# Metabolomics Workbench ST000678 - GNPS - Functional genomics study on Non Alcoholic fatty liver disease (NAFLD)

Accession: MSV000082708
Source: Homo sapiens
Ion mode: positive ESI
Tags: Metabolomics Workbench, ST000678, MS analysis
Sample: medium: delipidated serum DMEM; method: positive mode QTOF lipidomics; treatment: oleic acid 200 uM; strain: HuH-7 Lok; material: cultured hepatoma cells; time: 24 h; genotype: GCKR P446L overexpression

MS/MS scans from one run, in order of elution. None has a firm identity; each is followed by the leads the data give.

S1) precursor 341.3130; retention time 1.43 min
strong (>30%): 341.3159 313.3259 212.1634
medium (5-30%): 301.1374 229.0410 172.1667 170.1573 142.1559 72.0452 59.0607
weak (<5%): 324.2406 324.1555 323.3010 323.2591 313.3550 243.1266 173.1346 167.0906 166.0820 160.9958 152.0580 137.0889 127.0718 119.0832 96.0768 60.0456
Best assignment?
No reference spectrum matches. No confident formula. By mass alone: 72.0452 C3H6NO+, 59.0607 C2H7N2+.

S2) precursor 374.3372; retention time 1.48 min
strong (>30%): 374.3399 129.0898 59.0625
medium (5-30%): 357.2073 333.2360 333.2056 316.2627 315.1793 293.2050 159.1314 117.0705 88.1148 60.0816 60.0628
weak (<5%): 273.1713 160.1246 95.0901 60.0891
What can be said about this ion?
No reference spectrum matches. No confident formula. By mass alone: 117.0705 C9H9+, 60.0816 C3H10N+.

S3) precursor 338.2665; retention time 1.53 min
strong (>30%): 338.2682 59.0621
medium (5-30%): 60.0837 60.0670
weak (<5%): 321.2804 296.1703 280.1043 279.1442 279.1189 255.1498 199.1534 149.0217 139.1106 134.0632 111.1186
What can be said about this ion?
Ion formula C18H37NNaO3+; adduct and structure open. This ion alone may not settle the call.

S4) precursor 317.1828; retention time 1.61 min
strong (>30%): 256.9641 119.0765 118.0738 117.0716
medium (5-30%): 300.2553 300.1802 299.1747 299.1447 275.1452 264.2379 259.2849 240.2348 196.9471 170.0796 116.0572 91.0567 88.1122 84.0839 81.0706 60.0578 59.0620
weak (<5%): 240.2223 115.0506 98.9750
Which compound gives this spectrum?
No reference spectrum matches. No confident formula. By mass alone: 88.1122 C5H14N+, 81.0706 C6H9+.

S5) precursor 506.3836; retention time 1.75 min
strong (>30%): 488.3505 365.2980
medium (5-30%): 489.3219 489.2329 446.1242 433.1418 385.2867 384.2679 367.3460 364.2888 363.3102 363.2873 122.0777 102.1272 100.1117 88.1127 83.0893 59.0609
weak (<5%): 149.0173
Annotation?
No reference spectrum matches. No confident formula. By mass alone: 102.1272 C6H16N+, 100.1117 C6H14N+, 88.1127 C5H14N+, 59.0609 C2H7N2+.

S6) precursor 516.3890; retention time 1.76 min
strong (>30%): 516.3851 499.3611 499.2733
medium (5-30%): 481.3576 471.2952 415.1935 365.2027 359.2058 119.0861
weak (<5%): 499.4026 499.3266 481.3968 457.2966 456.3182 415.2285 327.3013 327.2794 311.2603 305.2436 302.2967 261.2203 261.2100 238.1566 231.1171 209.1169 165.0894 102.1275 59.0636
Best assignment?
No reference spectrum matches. No confident formula. Precursor loses NH3 to 499.3611. By mass alone: 119.0861 C9H11+, 102.1275 C6H16N+.

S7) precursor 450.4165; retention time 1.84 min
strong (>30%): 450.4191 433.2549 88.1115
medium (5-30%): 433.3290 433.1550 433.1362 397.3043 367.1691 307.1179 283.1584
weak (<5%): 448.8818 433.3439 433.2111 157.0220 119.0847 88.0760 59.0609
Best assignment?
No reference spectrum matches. No confident formula. By mass alone: 119.0847 C9H11+, 88.1115 C5H14N+, 59.0609 C2H7N2+.

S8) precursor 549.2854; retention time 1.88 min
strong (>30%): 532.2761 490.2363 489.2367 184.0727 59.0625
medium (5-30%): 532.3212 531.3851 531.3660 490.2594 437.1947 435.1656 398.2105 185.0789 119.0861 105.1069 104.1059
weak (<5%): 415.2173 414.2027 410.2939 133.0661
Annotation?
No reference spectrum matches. No confident formula. By mass alone: 119.0861 C9H11+, 104.1059 C5H14NO+.

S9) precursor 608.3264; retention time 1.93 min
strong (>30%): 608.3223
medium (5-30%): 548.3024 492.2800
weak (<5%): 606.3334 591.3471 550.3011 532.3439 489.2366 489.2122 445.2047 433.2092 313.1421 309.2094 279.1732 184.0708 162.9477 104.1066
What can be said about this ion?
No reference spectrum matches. No confident formula. Precursor loses C2H4O2 to 548.3024. By mass alone: 104.1066 C5H14NO+.

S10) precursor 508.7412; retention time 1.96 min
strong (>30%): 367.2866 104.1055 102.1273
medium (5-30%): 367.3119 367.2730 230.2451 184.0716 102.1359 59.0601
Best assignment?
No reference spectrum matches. No confident formula. By mass alone: 102.1273 C6H16N+, 59.0601 C2H7N2+.

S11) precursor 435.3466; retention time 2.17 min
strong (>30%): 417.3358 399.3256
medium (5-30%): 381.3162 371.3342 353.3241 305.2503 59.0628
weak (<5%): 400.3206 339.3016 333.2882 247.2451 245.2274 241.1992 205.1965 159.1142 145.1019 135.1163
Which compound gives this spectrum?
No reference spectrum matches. Tentative formulas, best first: C27H47O4+ 0.95. Under C27H47O4+: fragment formulas: 417.3358 C27H45O3+, 399.3256 C27H43O2+, 381.3162 C27H41O+, 245.2274 C18H29+, 135.1163 C10H15+. Precursor loses H2O to 417.3358, 2 H2O to 399.3256.

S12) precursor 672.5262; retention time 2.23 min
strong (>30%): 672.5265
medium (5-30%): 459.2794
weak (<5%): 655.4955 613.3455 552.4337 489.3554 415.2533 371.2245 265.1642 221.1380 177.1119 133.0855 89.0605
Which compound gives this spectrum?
Likely formula C34H70O11 ([M+NH4]+, ion C34H74NO11+). Likely class: Organooxygen compounds.
Candidates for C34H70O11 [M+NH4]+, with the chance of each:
- CCCCCCCCCCCCCCOCCOCCOCCOCCOCCOCCOCCOCCOCCOCCO 35%
- CCCCCCCCCCCCC(C)OCCOCCOCCOCCOCCOCCOCCOCCOCCOCCO (in silico) 5%
- other 60%
Fragment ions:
- 89.0605 C4H9O2+
- 133.0855 C6H13O3+
- 177.1119 C8H17O4+
- 221.1380 C10H21O5+
- 415.2533 C18H39O10+
- 459.2794 C20H43O11+
- 655.4955 C34H71O11+ (NH3 lost)
- 672.5265 C34H74NO11+ (precursor)

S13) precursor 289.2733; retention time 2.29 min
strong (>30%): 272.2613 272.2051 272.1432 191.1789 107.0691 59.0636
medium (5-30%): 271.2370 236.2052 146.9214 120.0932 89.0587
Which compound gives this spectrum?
Ion formula C17H37O3+; adduct and structure open. This scan alone may not settle the call.

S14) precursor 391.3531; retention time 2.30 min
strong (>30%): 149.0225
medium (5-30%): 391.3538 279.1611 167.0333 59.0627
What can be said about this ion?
Ion formula C21H47N2O4+; adduct and structure open. This ion alone may not settle the call.

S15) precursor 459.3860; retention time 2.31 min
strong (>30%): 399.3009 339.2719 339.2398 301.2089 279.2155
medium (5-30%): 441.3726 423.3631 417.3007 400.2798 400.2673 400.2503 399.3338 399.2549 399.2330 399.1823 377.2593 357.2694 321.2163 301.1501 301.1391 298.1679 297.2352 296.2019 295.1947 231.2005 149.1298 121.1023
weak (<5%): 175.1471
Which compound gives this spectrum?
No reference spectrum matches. No confident formula. Precursor loses H2O to 441.3726, 2 H2O to 423.3631.

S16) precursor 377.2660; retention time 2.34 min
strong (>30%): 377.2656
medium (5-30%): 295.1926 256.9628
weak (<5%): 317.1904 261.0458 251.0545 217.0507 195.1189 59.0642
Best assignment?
Tentative composition C21H38NaO4+. This ion alone may not settle the call.

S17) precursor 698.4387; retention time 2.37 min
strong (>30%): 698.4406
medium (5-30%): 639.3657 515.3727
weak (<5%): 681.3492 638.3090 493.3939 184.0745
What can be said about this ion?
Tentative composition C35H66NNaO9P+. Likely class: Glycerophospholipids.
Fragment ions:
- 184.0745 C12H10NO+
- 639.3657 C32H57NaO9P+ (C3H9N lost)
- 698.4406 C35H66NNaO9P+ (precursor)

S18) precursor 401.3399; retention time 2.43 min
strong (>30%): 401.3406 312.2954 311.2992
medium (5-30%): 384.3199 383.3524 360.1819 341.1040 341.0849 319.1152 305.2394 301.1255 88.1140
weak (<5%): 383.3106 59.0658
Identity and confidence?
Tentative composition C27H45O2+. This spectrum alone may not be enough to confirm it.

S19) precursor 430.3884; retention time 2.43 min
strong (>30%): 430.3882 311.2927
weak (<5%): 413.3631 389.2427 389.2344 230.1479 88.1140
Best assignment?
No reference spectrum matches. Tentative formulas, best first: C25H52NO4+ 0.78. Under C25H52NO4+: fragments: 413.3631 C25H49O4+, 311.2927 C20H39O2+.
